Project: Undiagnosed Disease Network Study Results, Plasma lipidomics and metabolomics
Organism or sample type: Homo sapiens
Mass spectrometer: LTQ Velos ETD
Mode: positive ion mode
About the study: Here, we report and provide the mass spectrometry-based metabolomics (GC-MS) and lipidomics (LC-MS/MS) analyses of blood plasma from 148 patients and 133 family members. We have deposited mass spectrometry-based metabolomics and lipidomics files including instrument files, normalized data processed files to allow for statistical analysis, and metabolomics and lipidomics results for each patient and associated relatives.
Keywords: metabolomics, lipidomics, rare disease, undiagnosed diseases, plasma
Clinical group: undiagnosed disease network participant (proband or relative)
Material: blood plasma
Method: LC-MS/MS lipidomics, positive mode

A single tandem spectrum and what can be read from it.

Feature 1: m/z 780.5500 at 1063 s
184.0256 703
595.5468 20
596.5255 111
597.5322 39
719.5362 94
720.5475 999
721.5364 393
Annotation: A weak lead: PC 36:5, C44H78NO8P, [M+H]+.
Assigned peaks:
596.5255 C36H70NO5+ (loss of C8H9O3P)
719.5362 C43H76O6P+ (loss of CH3NO2)
720.5475 C43H77O6P+•
